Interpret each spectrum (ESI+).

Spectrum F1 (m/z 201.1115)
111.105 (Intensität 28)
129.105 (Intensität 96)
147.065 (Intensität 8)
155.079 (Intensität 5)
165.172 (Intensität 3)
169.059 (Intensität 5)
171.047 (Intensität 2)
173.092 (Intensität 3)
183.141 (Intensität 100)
Best ion formula, uncertain: C10H17O4+. A better scan would help confirm this. Some main peaks are unassigned, so the spectrum may be mixed. It comes off at 461 s.

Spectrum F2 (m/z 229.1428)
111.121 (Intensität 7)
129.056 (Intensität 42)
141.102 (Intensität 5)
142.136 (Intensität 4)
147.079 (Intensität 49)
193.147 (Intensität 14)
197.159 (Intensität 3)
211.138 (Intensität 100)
Ion C12H21O4+, likely [M+H]+ of C12H20O4; structure open. Some main peaks are unassigned, so the spectrum may be mixed. It comes off at 461 s.

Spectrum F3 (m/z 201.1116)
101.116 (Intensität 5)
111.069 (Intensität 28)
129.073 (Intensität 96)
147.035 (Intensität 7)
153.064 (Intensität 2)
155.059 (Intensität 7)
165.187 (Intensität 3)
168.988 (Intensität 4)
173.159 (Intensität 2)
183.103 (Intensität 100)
Best ion formula, uncertain: C10H17O4+. A better scan would help confirm this. Some main peaks are unassigned, so the spectrum may be mixed. It comes off at 462 s.

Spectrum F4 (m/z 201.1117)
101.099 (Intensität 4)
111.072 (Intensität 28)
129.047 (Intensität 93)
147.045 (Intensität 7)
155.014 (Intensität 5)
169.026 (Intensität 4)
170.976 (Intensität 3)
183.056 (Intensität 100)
Best ion formula, uncertain: C10H17O4+. A better scan would help confirm this. Some main peaks are unassigned, so the spectrum may be mixed. It comes off at 463 s.

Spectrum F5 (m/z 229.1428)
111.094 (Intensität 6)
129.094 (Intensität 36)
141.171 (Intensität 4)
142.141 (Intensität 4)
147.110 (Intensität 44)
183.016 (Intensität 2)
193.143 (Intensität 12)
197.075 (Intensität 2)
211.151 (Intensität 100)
Best ion formula, uncertain: C12H21O4+. A better scan would help confirm this. Some main peaks are unassigned, so the spectrum may be mixed. It comes off at 464 s.

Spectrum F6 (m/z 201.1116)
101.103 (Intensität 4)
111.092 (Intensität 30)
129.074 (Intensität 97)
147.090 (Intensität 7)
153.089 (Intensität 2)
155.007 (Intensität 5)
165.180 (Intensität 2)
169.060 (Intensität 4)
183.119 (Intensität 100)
Best ion formula, uncertain: C10H17O4+. A better scan would help confirm this. Some main peaks are unassigned, so the spectrum may be mixed. It comes off at 464 s.

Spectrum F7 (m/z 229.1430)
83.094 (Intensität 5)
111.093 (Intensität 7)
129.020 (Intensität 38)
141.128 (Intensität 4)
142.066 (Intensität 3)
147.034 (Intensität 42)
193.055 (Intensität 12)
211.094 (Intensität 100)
Best ion formula, uncertain: C12H21O4+. A better scan would help confirm this. Some main peaks are unassigned, so the spectrum may be mixed. It comes off at 465 s.

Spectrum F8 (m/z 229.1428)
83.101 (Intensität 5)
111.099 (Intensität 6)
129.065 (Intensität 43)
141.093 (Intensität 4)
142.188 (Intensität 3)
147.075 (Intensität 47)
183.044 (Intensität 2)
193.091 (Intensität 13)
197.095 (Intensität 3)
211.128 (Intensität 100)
Ion C12H21O4+, likely [M+H]+ of C12H20O4; structure open. Some main peaks are unassigned, so the spectrum may be mixed. It comes off at 466 s.

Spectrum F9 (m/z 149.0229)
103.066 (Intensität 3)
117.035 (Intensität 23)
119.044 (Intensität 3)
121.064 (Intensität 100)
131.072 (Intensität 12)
Best ion formula, uncertain: C8H5O3+. A better scan would help confirm this. Some main peaks are unassigned, so the spectrum may be mixed. It comes off at 466 s.

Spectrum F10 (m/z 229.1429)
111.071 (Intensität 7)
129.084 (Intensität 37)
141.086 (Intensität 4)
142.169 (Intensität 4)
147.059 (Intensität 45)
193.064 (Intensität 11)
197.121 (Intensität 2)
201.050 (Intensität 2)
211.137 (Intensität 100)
Best ion formula, uncertain: C12H21O4+. A better scan would help confirm this. Some main peaks are unassigned, so the spectrum may be mixed. It comes off at 467 s.

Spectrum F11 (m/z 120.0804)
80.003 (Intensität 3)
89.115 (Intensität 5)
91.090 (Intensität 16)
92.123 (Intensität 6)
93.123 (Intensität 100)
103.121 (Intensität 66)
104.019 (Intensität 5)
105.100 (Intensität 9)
Best ion formula, uncertain: C8H10N+. A better scan would help confirm this. Some main peaks are unassigned, so the spectrum may be mixed. It comes off at 468 s.

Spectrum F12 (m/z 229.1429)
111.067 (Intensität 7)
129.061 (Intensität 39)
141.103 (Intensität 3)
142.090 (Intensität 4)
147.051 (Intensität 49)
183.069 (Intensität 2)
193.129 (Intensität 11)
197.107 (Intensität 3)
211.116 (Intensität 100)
Best ion formula, uncertain: C12H21O4+. A better scan would help confirm this. Some main peaks are unassigned, so the spectrum may be mixed. It comes off at 468 s.

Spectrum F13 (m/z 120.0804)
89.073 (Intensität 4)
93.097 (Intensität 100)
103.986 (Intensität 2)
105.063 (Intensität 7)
Best ion formula, uncertain: C8H10N+. A better scan would help confirm this. Some main peaks are unassigned, so the spectrum may be mixed. It comes off at 469 s.

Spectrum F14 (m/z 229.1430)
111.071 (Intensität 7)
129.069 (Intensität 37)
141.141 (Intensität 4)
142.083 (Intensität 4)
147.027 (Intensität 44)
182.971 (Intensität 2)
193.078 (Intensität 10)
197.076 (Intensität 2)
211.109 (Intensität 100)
Best ion formula, uncertain: C12H21O4+. A better scan would help confirm this. Some main peaks are unassigned, so the spectrum may be mixed. It comes off at 470 s.

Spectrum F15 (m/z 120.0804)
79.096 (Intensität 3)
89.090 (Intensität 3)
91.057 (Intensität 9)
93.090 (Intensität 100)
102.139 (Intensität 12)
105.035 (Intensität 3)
Best ion formula, uncertain: C8H10N+. A better scan would help confirm this. Some main peaks are unassigned, so the spectrum may be mixed. It comes off at 470 s.

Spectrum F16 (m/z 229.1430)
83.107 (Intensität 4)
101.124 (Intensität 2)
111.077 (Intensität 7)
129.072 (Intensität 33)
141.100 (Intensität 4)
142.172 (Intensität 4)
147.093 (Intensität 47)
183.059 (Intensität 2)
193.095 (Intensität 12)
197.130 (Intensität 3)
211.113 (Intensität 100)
Best ion formula, uncertain: C12H21O4+. A better scan would help confirm this. Some main peaks are unassigned, so the spectrum may be mixed. It comes off at 471 s.

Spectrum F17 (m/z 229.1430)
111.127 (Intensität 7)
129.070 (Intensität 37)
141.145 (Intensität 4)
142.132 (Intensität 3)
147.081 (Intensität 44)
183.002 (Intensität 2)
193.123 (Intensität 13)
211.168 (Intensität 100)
Best ion formula, uncertain: C12H21O4+. A better scan would help confirm this. Some main peaks are unassigned, so the spectrum may be mixed. It comes off at 472 s.

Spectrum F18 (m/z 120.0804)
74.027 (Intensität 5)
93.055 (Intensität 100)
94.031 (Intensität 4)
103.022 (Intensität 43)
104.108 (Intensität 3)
Best ion formula, uncertain: C8H10N+. A better scan would help confirm this. Some main peaks are unassigned, so the spectrum may be mixed. It comes off at 480 s.

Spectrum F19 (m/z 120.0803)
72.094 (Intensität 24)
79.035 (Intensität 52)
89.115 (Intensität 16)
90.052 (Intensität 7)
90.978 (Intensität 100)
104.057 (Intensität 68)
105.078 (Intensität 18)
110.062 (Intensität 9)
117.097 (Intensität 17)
Best ion formula, uncertain: C8H10N+. A better scan would help confirm this. Some main peaks are unassigned, so the spectrum may be mixed. It comes off at 481 s.

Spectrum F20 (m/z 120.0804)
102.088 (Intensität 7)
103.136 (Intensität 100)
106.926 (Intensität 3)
Best ion formula, uncertain: C8H10N+. Some main peaks are unassigned, so the spectrum may be mixed. It comes off at 482 s.

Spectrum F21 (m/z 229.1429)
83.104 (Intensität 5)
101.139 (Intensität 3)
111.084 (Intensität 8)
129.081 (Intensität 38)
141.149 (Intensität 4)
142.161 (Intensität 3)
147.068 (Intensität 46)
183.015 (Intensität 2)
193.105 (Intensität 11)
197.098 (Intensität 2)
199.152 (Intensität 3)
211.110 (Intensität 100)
Composition C12H21O4+; not identified further. A better scan would help confirm this. Some main peaks are unassigned, so the spectrum may be mixed. It comes off at 490 s.

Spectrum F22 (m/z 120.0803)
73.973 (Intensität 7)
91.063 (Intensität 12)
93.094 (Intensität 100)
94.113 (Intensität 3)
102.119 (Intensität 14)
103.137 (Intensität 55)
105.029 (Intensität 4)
Best ion formula, uncertain: C8H10N+. A better scan would help confirm this. Some main peaks are unassigned, so the spectrum may be mixed. It comes off at 491 s.

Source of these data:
Source: Homo sapiens
Mass spectrometer: LTQ Orbitrap Velos (Thermo Scientific)
Study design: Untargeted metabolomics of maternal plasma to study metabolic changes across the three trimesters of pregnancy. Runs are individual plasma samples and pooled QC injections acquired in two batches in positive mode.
Sample: material: maternal plasma
Study: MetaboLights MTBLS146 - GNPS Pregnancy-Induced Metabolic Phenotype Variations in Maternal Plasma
Keywords: Homo sapiens
